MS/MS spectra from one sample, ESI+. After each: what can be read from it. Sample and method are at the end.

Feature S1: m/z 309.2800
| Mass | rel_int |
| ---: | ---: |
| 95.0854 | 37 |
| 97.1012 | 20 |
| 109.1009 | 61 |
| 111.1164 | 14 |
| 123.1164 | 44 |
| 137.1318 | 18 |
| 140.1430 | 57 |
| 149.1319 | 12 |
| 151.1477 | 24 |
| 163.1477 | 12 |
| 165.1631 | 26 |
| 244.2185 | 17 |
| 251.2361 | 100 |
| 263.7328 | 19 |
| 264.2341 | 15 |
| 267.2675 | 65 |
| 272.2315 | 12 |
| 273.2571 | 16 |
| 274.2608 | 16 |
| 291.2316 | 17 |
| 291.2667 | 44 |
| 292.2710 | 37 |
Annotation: Fragments with one fitting formula: 165.1631 C12H21+, 163.1477 C12H19+, 151.1477 C11H19+, 149.1319 C11H17+, 137.1318 C10H17+, 123.1164 C9H15+, 111.1164 C8H15+, 109.1009 C8H13+, 97.1012 C7H13+, 95.0854 C7H11+. Observed at 20.9 min.

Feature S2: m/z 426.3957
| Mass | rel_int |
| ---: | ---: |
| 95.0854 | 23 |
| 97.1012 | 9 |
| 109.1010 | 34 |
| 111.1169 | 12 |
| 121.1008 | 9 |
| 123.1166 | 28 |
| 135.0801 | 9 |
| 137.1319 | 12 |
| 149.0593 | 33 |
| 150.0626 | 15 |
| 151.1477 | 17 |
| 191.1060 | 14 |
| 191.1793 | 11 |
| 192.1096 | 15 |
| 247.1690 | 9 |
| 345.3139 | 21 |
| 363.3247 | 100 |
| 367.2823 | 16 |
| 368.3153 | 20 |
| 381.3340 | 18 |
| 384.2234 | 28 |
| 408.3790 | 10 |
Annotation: Fragments with one fitting formula: 151.1477 C11H19+, 137.1319 C10H17+, 123.1166 C9H15+, 121.1008 C9H13+, 111.1169 C8H15+, 109.1010 C8H13+, 97.1012 C7H13+, 95.0854 C7H11+. Observed at 21.3 min.

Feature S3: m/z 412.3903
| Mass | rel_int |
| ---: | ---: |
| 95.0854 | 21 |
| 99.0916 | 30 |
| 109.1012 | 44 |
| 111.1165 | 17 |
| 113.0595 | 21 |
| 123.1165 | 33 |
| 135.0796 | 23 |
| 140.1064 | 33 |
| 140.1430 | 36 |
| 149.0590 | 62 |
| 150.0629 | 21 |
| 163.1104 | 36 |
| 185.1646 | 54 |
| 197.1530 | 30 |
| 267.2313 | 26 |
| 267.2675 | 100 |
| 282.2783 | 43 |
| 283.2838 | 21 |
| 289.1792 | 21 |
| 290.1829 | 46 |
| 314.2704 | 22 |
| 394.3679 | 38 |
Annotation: Fragments with one fitting formula: 140.1430 C9H18N+, 123.1165 C9H15+, 111.1165 C8H15+, 109.1012 C8H13+, 99.0916 C5H11N2+, 95.0854 C7H11+. Observed at 21.5 min.

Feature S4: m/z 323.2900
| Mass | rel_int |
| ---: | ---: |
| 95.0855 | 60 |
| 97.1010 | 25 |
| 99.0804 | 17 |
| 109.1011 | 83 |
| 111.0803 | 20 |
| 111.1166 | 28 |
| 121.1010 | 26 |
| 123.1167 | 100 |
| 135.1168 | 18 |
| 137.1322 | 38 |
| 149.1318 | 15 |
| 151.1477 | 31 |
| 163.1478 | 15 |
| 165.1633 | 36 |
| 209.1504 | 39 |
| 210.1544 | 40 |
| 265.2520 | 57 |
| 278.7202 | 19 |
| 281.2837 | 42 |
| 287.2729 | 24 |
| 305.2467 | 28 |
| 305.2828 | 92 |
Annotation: Fragments with one fitting formula: 123.1167 C9H15+, 121.1010 C9H13+, 111.1166 C8H15+, 109.1011 C8H13+, 97.1010 C7H13+, 95.0855 C7H11+. Observed at 23.6 min.

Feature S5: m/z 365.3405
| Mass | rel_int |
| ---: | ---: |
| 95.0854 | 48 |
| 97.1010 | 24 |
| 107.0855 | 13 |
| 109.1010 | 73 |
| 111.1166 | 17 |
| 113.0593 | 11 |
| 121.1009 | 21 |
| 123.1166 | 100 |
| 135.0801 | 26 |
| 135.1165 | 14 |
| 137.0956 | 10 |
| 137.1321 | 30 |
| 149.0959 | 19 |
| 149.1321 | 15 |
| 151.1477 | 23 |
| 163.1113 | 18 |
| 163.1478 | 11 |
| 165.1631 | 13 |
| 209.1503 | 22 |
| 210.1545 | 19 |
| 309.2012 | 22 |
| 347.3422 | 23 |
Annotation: Ion C24H45O2+, likely [M+H]+ of C24H44O2; structure open. (p = 0.74). Observed at 23.7 min.
Fragment ions: m/z 95.0854 C7H11+; m/z 97.1010 C7H13+; m/z 107.0855 C8H11+; m/z 109.1010 C8H13+; m/z 111.1166 C8H15+; m/z 113.0593 C6H9O2+; m/z 121.1009 C9H13+; m/z 123.1166 C9H15+; m/z 135.0801 C9H11O+; m/z 135.1165 C10H15+; m/z 137.0956 C9H13O+; m/z 137.1321 C10H17+; m/z 149.0959 C10H13O+; m/z 149.1321 C11H17+; m/z 151.1477 C11H19+; m/z 163.1113 C11H15O+; m/z 163.1478 C12H19+; m/z 165.1631 C12H21+

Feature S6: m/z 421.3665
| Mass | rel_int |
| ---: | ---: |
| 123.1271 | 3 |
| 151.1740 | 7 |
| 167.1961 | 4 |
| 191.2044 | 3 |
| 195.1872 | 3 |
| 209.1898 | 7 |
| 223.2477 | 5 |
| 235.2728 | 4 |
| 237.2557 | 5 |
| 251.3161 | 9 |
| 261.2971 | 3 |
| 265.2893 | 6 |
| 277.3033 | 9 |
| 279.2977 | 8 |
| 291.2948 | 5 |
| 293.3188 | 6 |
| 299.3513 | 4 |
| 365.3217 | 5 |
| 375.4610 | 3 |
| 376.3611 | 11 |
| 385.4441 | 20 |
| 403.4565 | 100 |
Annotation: Tentative composition C27H49O3+. Some main peaks are unassigned, so the spectrum may be mixed. Observed at 24.6 min.

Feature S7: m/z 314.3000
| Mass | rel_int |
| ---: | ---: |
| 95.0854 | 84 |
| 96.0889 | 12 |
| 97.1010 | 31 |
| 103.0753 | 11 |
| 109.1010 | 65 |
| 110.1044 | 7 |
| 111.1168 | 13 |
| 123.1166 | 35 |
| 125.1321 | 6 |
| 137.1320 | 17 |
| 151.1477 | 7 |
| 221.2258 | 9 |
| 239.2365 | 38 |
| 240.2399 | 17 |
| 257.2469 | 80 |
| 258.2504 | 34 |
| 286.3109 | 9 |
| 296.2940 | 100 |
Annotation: Fragments with one fitting formula: 111.1168 C8H15+, 109.1010 C8H13+, 97.1010 C7H13+, 95.0854 C7H11+. Observed at 25.9 min.

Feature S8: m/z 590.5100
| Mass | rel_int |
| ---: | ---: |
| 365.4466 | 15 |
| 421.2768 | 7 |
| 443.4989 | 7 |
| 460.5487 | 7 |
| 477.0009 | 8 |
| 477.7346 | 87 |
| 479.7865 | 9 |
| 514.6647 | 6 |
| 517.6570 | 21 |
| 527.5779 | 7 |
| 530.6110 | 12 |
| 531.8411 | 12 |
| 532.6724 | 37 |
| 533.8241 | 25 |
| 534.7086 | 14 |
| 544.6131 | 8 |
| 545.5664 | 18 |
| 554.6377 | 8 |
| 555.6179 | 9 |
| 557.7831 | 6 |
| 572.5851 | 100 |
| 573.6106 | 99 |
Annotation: Likely inorganic or metal-containing ion. (p = 0.65). Observed at 27.1 min.

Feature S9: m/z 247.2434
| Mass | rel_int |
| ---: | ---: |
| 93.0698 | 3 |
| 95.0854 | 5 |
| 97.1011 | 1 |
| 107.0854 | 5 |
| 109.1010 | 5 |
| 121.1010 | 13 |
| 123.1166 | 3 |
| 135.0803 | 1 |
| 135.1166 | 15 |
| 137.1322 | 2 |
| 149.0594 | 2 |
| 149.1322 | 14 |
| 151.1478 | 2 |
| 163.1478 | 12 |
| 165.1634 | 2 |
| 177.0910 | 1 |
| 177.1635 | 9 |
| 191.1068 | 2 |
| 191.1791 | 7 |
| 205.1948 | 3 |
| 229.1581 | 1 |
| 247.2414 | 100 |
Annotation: Fragments with one fitting formula: 165.1634 C12H21+, 163.1478 C12H19+, 151.1478 C11H19+, 149.1322 C11H17+, 137.1322 C10H17+, 135.1166 C10H15+, 123.1166 C9H15+, 121.1010 C9H13+, 109.1010 C8H13+, 107.0854 C8H11+, 97.1011 C7H13+, 95.0854 C7H11+, 93.0698 C7H9+. Observed at 27.7 min.

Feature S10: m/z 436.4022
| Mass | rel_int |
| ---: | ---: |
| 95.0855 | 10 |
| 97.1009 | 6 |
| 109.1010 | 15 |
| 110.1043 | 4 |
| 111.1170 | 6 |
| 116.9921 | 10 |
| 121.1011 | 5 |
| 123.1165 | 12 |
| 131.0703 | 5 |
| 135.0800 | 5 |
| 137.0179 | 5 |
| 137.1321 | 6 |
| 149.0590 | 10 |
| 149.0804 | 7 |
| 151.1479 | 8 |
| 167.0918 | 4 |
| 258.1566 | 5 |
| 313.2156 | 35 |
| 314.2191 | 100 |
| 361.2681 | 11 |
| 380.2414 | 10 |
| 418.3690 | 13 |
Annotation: Fragments with one fitting formula: 151.1479 C11H19+, 137.1321 C10H17+, 131.0703 C6H11O3+, 123.1165 C9H15+, 111.1170 C8H15+, 109.1010 C8H13+, 97.1009 C7H13+, 95.0855 C7H11+. Observed at 27.8 min.

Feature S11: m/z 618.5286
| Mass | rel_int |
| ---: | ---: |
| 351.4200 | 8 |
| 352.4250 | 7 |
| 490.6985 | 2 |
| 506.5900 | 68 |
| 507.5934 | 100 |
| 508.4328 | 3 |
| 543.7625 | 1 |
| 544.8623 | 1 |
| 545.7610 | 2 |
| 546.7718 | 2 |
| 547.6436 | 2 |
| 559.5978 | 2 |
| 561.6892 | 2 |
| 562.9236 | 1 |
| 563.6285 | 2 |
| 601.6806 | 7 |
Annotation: Likely inorganic or metal-containing ion. (p = 0.65). Observed at 28.6 min.

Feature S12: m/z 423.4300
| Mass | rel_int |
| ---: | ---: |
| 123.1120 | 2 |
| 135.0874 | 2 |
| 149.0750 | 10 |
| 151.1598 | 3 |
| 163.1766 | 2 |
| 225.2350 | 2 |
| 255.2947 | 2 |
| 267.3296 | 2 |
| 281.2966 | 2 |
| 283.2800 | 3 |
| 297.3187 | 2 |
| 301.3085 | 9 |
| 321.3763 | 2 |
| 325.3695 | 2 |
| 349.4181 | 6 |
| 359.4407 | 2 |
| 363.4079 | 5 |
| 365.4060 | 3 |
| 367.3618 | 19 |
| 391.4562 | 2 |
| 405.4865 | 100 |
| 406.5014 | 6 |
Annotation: Composition C27H55N2O+; not identified further. This scan alone may not settle the call. Some main peaks are unassigned, so the spectrum may be mixed. Observed at 29.2 min.

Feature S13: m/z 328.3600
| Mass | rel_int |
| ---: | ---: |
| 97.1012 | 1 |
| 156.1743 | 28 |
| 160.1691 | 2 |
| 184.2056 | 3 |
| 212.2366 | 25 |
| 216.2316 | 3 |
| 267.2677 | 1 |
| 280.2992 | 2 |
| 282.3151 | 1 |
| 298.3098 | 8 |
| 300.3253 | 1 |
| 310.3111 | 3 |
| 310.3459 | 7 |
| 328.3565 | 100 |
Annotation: No confident match or formula. Observed at 29.3 min.

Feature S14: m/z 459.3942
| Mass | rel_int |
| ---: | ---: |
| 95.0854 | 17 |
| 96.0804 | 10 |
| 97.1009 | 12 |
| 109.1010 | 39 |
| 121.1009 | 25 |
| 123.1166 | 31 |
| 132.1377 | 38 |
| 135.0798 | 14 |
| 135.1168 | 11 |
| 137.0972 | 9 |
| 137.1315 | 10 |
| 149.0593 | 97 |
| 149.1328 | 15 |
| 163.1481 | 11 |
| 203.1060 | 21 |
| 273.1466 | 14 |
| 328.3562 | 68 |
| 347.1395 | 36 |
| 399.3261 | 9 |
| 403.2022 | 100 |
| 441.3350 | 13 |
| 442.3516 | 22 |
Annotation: Fragments with one fitting formula: 163.1481 C12H19+, 149.1328 C11H17+, 137.1315 C10H17+, 135.1168 C10H15+, 132.1377 C7H18NO+, 123.1166 C9H15+, 121.1009 C9H13+, 109.1010 C8H13+, 97.1009 C7H13+, 96.0804 C6H10N+, 95.0854 C7H11+. Observed at 30.4 min.

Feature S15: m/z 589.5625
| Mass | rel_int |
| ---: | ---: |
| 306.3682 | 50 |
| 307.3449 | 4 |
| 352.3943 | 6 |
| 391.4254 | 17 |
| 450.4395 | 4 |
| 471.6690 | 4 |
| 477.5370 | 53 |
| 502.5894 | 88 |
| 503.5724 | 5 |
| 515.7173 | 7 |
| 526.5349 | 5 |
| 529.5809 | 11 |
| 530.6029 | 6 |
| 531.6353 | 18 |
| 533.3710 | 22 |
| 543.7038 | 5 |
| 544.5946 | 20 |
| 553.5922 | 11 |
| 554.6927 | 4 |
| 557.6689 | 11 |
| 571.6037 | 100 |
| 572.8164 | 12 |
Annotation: Likely inorganic or metal-containing ion. (p = 0.65). Observed at 31.0 min.

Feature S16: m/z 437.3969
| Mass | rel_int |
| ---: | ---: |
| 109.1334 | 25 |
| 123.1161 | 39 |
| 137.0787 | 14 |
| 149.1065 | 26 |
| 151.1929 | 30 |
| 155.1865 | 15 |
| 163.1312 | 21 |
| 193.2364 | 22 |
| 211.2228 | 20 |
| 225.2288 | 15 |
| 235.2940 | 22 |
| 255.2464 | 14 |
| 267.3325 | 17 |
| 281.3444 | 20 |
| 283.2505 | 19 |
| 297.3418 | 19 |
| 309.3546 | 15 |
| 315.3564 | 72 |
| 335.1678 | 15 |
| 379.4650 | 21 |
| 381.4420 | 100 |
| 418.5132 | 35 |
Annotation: Fragments with one fitting formula: 149.1065 C9H13N2+, 123.1161 C9H15+. Observed at 31.3 min.

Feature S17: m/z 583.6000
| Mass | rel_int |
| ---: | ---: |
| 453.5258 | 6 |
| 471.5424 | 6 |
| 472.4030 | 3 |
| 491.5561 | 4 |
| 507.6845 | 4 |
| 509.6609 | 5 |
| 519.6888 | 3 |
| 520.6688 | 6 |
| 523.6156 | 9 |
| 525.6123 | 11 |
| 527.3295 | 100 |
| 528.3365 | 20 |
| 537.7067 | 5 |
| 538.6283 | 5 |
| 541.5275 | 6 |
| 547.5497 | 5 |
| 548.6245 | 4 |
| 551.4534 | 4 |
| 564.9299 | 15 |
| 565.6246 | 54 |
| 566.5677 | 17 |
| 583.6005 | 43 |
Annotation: Likely inorganic or metal-containing ion. (p = 0.65). Observed at 32.2 min.

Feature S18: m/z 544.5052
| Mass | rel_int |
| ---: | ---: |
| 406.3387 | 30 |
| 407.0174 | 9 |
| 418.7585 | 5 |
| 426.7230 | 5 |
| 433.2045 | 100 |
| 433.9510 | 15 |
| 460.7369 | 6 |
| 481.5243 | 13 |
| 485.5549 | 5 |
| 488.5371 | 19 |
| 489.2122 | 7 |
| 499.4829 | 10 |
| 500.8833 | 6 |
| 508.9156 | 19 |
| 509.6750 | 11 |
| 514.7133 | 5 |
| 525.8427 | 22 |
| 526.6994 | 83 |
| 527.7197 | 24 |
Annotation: Likely inorganic or metal-containing ion. (p = 0.65). Observed at 32.5 min.

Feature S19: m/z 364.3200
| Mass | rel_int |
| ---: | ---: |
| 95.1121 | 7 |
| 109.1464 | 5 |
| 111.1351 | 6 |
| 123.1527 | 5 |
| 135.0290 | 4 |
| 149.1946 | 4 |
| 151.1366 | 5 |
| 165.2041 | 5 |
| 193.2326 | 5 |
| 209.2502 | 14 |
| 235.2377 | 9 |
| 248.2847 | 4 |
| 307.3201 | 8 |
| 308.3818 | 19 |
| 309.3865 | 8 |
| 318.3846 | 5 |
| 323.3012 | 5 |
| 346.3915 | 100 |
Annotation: Tentative composition C23H42NO2+. Observed at 32.6 min.

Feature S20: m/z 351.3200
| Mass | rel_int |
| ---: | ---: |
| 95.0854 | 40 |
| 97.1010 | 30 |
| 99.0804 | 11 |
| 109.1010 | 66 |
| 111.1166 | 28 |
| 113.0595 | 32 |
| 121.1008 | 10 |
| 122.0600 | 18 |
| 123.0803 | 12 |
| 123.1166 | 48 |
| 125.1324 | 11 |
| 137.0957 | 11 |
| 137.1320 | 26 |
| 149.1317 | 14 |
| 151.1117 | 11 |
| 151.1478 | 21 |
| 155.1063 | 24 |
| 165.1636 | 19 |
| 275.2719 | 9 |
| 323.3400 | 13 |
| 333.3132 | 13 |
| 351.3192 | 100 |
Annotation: Fragments with one fitting formula: 151.1478 C11H19+, 151.1117 C10H15O+, 149.1317 C11H17+, 137.1320 C10H17+, 125.1324 C9H17+, 123.1166 C9H15+, 121.1008 C9H13+, 111.1166 C8H15+, 109.1010 C8H13+, 97.1010 C7H13+, 95.0854 C7H11+. Observed at 32.7 min.

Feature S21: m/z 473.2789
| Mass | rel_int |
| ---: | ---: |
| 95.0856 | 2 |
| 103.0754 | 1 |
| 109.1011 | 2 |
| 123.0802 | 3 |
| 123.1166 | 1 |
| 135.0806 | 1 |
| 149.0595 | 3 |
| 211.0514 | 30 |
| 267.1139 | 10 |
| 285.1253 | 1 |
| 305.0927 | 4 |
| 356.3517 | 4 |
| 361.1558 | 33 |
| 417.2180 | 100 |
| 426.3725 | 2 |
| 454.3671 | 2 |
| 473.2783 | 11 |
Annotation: Tentative formulas, best first: C28H42O4P+, score 0.19. Mass differences fit C4H8 to 417.2180. Observed at 33.4 min.

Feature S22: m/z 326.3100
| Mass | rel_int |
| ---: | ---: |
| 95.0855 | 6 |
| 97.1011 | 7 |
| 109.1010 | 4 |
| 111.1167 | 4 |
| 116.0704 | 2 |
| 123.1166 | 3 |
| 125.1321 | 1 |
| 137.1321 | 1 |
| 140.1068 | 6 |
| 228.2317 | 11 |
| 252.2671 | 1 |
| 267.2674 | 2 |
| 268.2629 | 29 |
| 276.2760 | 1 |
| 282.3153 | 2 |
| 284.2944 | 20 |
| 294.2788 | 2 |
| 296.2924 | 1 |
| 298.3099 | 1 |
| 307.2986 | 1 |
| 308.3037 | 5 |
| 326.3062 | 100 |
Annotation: Fragments with one fitting formula: 123.1166 C9H15+, 116.0704 C5H10NO2+, 111.1167 C8H15+, 109.1010 C8H13+, 97.1011 C7H13+, 95.0855 C7H11+. Observed at 34.8 min.

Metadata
Sample origin: Homo sapiens
Mass spectrometer: LTQ Orbitrap Velos
Study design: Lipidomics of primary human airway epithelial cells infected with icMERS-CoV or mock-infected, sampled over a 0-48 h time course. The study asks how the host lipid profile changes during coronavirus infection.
Run details: method: lipidomics LC-MS/MS positive mode, HSS T3 column, LTQ Orbitrap Velos; treatment: mock infection; time: 12 h; material: primary human airway epithelial cells
Project: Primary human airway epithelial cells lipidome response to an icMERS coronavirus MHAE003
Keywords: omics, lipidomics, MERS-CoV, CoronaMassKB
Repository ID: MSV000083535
